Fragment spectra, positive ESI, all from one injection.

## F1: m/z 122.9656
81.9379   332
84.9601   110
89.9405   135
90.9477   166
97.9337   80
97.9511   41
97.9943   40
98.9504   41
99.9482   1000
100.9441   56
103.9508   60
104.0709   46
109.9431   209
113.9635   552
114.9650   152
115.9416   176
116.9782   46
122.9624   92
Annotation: Reads as inorganic or metal-containing ion. Retention 901 s.

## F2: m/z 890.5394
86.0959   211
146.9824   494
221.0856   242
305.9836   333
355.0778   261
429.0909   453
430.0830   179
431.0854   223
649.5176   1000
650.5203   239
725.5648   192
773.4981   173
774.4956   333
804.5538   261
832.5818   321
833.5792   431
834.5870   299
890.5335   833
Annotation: Small ions: 86.0959 C5H12N+. Retention 837 s.

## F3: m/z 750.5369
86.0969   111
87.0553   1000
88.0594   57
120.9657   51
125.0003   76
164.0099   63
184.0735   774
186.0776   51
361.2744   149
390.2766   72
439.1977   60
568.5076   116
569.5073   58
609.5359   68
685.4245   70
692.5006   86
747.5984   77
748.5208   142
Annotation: Small ions: 87.0553 C3H7N2O+, 86.0969 C5H12N+. Retention 863 s.

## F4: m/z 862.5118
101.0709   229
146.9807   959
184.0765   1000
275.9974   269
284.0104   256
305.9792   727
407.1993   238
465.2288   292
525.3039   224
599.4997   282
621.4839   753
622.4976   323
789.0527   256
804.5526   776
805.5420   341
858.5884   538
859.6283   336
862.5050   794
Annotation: Small ions: 101.0709 C4H9N2O+. Retention 836 s.

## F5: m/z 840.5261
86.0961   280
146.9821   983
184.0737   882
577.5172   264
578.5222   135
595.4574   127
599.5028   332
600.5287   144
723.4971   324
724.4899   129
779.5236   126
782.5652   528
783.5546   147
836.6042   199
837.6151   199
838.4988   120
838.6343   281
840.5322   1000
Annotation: Small ions: 86.0961 C5H12N+. Retention 858 s.

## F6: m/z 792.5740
124.0875   95
124.9999   101 C2H6O4P+
125.0803   108
127.0875   56
146.9827   61
184.0736   1000 C5H15NO4P+
185.0749   119
651.5378   107
788.6136   73
789.6187   82
790.5668   61
792.5847   108
Annotation: C42H83NO10P+; most likely C42H82NO10P as [M+H]+. No structure assigned. Class: Glycerophospholipids. Retention 861 s.

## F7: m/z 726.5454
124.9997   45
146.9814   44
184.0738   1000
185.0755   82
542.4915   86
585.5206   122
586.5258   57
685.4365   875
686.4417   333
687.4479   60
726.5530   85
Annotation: Best ion formula, uncertain: C41H77NO7P+. A better scan would help confirm this. Retention 869 s.

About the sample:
Organism: Homo sapiens
Acquired on: maXis 4G
Preparation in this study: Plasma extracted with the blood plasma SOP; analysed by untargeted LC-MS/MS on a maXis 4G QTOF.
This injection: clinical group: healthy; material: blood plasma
Project: Nobel twin study blood plasma
Accession: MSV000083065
